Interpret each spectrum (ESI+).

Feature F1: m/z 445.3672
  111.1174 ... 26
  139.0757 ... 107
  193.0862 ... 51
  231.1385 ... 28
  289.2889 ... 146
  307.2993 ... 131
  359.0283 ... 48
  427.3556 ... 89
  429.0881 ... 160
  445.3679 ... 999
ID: The ion is C29H49O3+. A better scan would help confirm this. Estimated probability 0.93. Eluted at 1003 s.
Fragment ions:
111.1174 = C8H15+
139.0757 = C8H11O2+
193.0862 = C11H13O3+
231.1385 = C15H19O2+
289.2889 = C21H37+
307.2993 = C21H39O+
427.3556 = C29H47O2+ (loss of H2O)
445.3679 = C29H49O3+ precursor

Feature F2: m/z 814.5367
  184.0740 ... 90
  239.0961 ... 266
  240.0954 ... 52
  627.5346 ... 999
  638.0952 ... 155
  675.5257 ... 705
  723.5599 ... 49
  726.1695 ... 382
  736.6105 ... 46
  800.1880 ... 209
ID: Probably PE 40:6, C45H78NO8P, as [M+Na]+. Another ion of the same compound would help confirm this. Estimated probability 0.75. Eluted at 1028 s.

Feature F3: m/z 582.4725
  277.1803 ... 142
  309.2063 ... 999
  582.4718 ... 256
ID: Ion C34H64NO6+, likely [M+NH4]+ of C34H60O6; structure open. A better scan would help confirm this. Estimated probability 0.84. Eluted at 1003 s.
Fragment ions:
277.1803 = C17H25O3+
309.2063 = C18H29O4+
582.4718 = C34H64NO6+ precursor

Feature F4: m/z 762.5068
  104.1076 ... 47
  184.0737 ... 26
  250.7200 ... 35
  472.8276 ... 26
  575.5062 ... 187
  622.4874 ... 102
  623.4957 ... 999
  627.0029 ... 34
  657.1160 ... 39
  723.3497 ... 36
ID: The ion is C43H73NO8P+. A better scan would help confirm this. Estimated probability 0.91. Eluted at 1008 s.
Fragment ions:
104.1076 = C5H14NO+
575.5062 = C37H67O4+

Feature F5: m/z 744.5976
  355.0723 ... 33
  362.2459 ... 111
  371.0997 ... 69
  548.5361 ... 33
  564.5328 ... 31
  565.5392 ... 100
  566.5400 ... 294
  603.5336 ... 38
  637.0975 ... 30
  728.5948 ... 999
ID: Tentative composition C42H82NO9+. Much of the strong signal is not assigned to this ion. Eluted at 1011 s.

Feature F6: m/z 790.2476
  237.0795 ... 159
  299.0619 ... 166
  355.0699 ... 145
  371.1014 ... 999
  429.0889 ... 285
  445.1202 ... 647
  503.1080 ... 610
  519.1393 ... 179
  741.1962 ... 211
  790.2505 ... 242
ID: Reads as siloxane background ion. Estimated probability 0.95. Eluted at 1017 s.

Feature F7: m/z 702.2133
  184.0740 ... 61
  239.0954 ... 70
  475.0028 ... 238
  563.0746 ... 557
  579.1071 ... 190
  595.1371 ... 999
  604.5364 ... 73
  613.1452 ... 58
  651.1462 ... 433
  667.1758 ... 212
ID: Reads as siloxane background ion. A better scan would help confirm this. Estimated probability 0.93. Eluted at 1018 s.

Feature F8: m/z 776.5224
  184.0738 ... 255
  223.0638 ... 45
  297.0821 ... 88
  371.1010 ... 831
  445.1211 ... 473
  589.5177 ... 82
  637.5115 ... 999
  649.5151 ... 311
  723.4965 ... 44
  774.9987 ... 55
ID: Ion C44H75NO8P+, likely [M+H-H2O]+ of C44H76NO9P; structure open. Estimated probability 0.79. Eluted at 1025 s.
Fragment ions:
184.0738 = C5H15NO4P+
589.5177 = C38H69O4+
723.4965 = C41H72O8P+ (loss of C3H3N)

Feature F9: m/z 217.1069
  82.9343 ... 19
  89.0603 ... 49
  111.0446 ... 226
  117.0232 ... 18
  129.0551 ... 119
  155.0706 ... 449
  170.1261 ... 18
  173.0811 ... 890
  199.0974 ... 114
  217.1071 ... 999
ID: [M+H]+ of C10H16O5; a weak lead is Lactone G (AA-DEG), O=C1CCCCC(=O)OCCOCCO1 or something close to it. Estimated probability 0.64. Eluted at 1007 s.
Fragment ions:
89.0603 = C4H9O2+
111.0446 = C6H7O2+
129.0551 = C6H9O3+ (loss of C4H8O2)
155.0706 = C8H11O3+ (loss of C2H6O2)
173.0811 = C8H13O4+ (loss of C2H4O)
199.0974 = C10H15O4+ (loss of H2O)
217.1071 = C10H17O5+ precursor
Ranked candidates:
Lactone G (AA-DEG), O=C1CCCCC(=O)OCCOCCO1 as [M+H]+, p=0.32
bis(2-hydroxyethyl) hexanedioate, O=C(CCCCC(=O)OCCO)OCCO as [M+H-H2O]+, p=0.07
6-[2-(2-hydroxyethoxy)ethoxy]-6-oxohexanoic acid, O=C(O)CCCCC(=O)OCCOCCO as [M+H-H2O]+, p=0.06
other, p=0.55

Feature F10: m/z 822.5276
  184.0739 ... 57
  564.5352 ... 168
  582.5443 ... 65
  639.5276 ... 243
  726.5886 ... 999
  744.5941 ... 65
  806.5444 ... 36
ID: The ion is C45H77NO10P+. A better scan would help confirm this. Much of the strong signal is not assigned to this ion. Eluted at 1010 s.

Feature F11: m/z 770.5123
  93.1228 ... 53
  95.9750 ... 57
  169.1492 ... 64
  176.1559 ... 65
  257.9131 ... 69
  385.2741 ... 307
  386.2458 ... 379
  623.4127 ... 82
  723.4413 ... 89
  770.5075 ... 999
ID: Tentative composition C45H73NO7P+. Another ion of the same compound would help confirm this. Estimated probability 0.71. Eluted at 1008 s.

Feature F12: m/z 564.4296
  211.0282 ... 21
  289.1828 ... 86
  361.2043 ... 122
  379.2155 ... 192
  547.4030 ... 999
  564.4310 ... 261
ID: [M+NH4]+ of C30H58O6S; a weak lead is Propanoic acid, 3,3'-sulfonylbis-, didodecyl ester, CCCCCCCCCCCCOC(=O)CCS(=O)(=O)CCC(=O)OCCCCCCCCCCCC or something close to it. Estimated probability 0.60. Eluted at 999 s.
Fragment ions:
379.2155 = C18H35O6S+
547.4030 = C30H59O6S+ (loss of NH3)
564.4310 = C30H62NO6S+ precursor
Ranked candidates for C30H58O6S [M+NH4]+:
Propanoic acid, 3,3'-sulfonylbis-, didodecyl ester, CCCCCCCCCCCCOC(=O)CCS(=O)(=O)CCC(=O)OCCCCCCCCCCCC, p=0.60
other, p=0.40

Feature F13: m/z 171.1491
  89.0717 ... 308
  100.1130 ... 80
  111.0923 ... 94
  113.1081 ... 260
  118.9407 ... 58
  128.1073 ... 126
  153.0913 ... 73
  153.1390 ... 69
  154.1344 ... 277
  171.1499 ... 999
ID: Ion C9H19N2O+, likely [M+H]+ of C9H18N2O; structure open. Estimated probability 0.83. Eluted at 1020 s.
Fragment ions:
89.0717 = C3H9N2O+ (loss of C6H10)
100.1130 = C6H14N+ (loss of C3H5NO)
111.0923 = C6H11N2+ (loss of C3H8O)
113.1081 = C6H13N2+ (loss of C3H6O)
128.1073 = C7H14NO+ (loss of C2H5N)
153.1390 = C9H17N2+ (loss of H2O)
171.1499 = C9H19N2O+ precursor

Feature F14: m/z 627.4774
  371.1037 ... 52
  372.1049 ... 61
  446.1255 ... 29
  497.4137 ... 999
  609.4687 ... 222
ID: Tentative composition C36H68O6P+. Another ion of the same compound would help confirm this. Estimated probability 0.70. Eluted at 1007 s.
Fragment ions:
497.4137 = C30H58O3P+
609.4687 = C36H66O5P+ (loss of H2O)

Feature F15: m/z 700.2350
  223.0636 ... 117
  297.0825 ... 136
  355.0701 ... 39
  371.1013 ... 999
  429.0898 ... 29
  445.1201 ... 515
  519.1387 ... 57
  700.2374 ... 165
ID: Reads as siloxane background ion. Estimated probability 0.95. Eluted at 1042 s.

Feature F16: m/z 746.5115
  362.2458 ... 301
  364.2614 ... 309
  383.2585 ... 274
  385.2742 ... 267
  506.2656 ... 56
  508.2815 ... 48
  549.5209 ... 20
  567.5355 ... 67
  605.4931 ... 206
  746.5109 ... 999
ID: Ion C43H73NO7P+, likely [M+H]+ of C43H72NO7P; structure open. A better scan would help confirm this. Estimated probability 0.75. Eluted at 1042 s.
Fragment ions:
506.2656 = C27H41NO6P+
508.2815 = C27H43NO6P+
605.4931 = C41H65O3+
746.5109 = C43H73NO7P+ precursor

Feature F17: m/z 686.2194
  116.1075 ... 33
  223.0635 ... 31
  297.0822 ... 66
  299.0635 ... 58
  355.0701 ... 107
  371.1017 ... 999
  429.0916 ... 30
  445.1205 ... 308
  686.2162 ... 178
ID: Reads as siloxane background ion. Estimated probability 0.95. Eluted at 1024 s.

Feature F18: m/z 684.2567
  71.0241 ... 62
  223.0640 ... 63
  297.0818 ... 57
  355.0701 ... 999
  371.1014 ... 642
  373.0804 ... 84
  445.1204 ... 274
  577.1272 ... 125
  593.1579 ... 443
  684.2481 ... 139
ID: Reads as siloxane background ion. A better scan would help confirm this. Estimated probability 0.93. Eluted at 1000 s.

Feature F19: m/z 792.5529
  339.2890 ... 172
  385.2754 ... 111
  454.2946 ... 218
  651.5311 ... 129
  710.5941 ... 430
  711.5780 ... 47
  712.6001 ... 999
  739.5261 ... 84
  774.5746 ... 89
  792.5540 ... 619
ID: Tentative composition C45H79NO8P+. Much of the strong signal is not assigned to this ion. Eluted at 1026 s.

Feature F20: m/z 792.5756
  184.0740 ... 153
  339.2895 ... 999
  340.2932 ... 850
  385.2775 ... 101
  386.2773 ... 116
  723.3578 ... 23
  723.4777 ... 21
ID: Ion C42H83NO10P+, likely [M+NH4]+ of C42H79O10P; structure open. Estimated probability 0.87. Eluted at 1012 s.
Fragment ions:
184.0740 = C5H15NO4P+
339.2895 = C21H39O3+

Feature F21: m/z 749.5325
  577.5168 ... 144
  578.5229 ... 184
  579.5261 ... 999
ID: Ion C40H78O10P+, likely [M+H]+ of C40H77O10P; structure open. Estimated probability 0.88. Eluted at 1034 s.

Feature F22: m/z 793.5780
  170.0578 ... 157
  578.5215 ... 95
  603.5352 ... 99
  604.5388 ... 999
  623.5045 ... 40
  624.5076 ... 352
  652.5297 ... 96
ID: Tentative composition C42H83NO10P+. The selected precursor is its M+1 isotope peak. Estimated probability 0.63. Eluted at 1038 s.

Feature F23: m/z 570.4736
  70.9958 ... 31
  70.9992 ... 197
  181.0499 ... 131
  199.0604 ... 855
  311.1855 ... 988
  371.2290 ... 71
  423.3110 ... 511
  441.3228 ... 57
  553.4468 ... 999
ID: Ion C33H64NO6+, likely [M+NH4]+ of C33H60O6; structure open. A better scan would help confirm this. Estimated probability 0.86. Eluted at 1022 s.
Fragment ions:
181.0499 = C9H9O4+
199.0604 = C9H11O5+
311.1855 = C17H27O5+
441.3228 = C25H45O6+
553.4468 = C33H61O6+ (loss of NH3)
Ranked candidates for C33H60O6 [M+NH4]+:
tris(2-ethylhexyl) cyclohexane-1,2,4-tricarboxylate, CCCCC(CC)COC(=O)C1CCC(C(=O)OCC(CC)CCCC)C(C(=O)OCC(CC)CCCC)C1, p=0.15
tris(2-ethylhexyl) cyclohexane-1,2,3-tricarboxylate, CCCCC(CC)COC(=O)C1CCCC(C(=O)OCC(CC)CCCC)C1C(=O)OCC(CC)CCCC, p=0.04
tris(2-ethylhexyl) cyclohexane-1,3,5-tricarboxylate, CCCCC(CC)COC(=O)C1CC(C(=O)OCC(CC)CCCC)CC(C(=O)OCC(CC)CCCC)C1, p=0.04
tris(6-methylheptyl) cyclohexane-1,2,4-tricarboxylate, CC(C)CCCCCOC(=O)C1CCC(C(=O)OCCCCCC(C)C)C(C(=O)OCCCCCC(C)C)C1, p=0.03
trioctyl cyclohexane-1,2,4-tricarboxylate, CCCCCCCCOC(=O)C1CCC(C(=O)OCCCCCCCC)C(C(=O)OCCCCCCCC)C1, p=0.03
other, p=0.71

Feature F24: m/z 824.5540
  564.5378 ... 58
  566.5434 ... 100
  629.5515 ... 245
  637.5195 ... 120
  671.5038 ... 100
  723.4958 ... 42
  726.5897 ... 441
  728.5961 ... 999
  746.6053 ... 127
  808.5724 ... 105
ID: Tentative composition C42H82NO12S+. Much of the strong signal is not assigned to this ion. Eluted at 1011 s.

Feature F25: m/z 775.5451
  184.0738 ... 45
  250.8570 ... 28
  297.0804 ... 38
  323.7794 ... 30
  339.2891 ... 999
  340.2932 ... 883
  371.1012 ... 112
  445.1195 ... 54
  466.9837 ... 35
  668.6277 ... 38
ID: Ion C42H80O10P+, likely [M+H]+ of C42H79O10P; structure open. Estimated probability 0.86. Eluted at 1008 s.
Fragment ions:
339.2891 = C21H39O3+

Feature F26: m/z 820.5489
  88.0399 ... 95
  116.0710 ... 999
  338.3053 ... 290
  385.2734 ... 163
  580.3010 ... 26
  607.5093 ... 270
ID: Tentatively the lipid PS O-40:7 (C46H78NO9P, [M+H]+). Estimated probability 0.65. Eluted at 1027 s.
Fragment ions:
88.0399 = C3H6NO2+
116.0710 = C5H10NO2+
338.3053 = C21H40NO2+

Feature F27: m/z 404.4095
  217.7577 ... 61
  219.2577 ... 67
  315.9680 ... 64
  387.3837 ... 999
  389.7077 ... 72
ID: Tentative composition C24H54NO3+. Estimated probability 0.88. Eluted at 1009 s.
Fragment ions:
387.3837 = C24H51O3+ (loss of NH3)

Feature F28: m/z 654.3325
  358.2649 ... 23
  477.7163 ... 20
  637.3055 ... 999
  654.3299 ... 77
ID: Ion C33H54NO8P2+, likely [M+NH4]+ of C33H50O8P2; structure open. A better scan would help confirm this. Estimated probability 0.74. Eluted at 1021 s.
Fragment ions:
637.3055 = C33H51O8P2+ (loss of NH3)
654.3299 = C33H54NO8P2+ precursor
Ranked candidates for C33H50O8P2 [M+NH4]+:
CC(C)(C)c1ccc(OP2(=O)OCC3(CO2)COP(=O)(Oc2ccc(C(C)(C)C)cc2C(C)(C)C)OC3)c(C(C)(C)C)c1, p=0.32
CC(C)(C)c1cccc(C(C)(C)C)c1OP1(=O)OCC2(CO1)COP(=O)(Oc1c(C(C)(C)C)cccc1C(C)(C)C)OC2 (in silico), p=0.04
other, p=0.64

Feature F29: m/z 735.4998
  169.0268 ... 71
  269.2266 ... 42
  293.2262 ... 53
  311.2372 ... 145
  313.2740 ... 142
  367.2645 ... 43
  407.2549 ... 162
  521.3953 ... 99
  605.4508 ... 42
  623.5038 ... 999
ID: [M+H]+ of C42H71O8P; probably CCC=CCC=CCC=CCC=CCC=CCC=CCCC(=O)OC(COC(=O)CCCCCCCCCCCCCCC)COP(=O)(O)OC or a near isomer. Estimated probability 0.86. Eluted at 1001 s.
Fragment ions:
169.0268 = C4H10O5P+
269.2266 = C20H29+
313.2740 = C19H37O3+
407.2549 = C20H40O6P+
623.5038 = C41H67O4+
Ranked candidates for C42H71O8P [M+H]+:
CCC=CCC=CCC=CCC=CCC=CCC=CCCC(=O)OC(COC(=O)CCCCCCCCCCCCCCC)COP(=O)(O)OC, p=0.25
CCC=CCC=CCC=CCC=CCC=CCC=CCCC(=O)OCC(COP(=O)(O)OC)OC(=O)CCCCCCCCCCCCCCC (in silico), p=0.03
other, p=0.72

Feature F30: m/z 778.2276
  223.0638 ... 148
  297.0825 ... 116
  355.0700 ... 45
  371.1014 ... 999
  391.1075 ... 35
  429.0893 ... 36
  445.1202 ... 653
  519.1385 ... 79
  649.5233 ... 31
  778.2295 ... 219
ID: Reads as siloxane background ion. Estimated probability 0.95. Eluted at 1019 s.

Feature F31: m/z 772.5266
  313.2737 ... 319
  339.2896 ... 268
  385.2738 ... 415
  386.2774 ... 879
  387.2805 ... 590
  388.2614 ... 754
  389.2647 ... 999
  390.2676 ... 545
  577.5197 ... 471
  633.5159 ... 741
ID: Tentative composition C45H75NO7P+. Estimated probability 0.75. Eluted at 1038 s.
Fragment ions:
313.2737 = C19H37O3+
339.2896 = C21H39O3+
577.5197 = C37H69O4+

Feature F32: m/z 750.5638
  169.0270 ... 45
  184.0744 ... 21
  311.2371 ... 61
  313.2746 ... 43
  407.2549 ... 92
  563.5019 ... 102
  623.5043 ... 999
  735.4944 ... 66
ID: Tentative composition C40H81NO9P+. Estimated probability 0.65. Eluted at 1011 s.
Fragment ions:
169.0270 = C4H10O5P+
313.2746 = C19H37O3+
407.2549 = C20H40O6P+
563.5019 = C36H67O4+
623.5043 = C34H72O7P+

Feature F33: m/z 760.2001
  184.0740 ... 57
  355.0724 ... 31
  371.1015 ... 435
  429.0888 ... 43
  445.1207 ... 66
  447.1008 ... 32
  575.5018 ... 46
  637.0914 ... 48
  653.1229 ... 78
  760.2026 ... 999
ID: Reads as siloxane background ion. A better scan would help confirm this. Estimated probability 0.93. Eluted at 1026 s.

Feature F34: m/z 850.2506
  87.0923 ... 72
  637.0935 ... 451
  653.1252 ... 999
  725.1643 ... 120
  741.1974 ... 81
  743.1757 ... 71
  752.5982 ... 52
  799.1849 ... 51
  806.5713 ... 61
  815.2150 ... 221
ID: Precursor loses H2O + NH3 to 815.2150. Fragments with one fitting formula: 87.0923 C4H11N2+. Eluted at 1025 s.

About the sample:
Organism: Mus musculus
MS platform: Q Exactive
Sample metadata: material: whole brain; extract: chloroform lipid extract, 3x diluted; genotype: wild type
Project: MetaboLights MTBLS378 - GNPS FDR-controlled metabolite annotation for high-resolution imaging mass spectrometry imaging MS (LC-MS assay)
Tags: GNPS Metabolomics MetaboLights
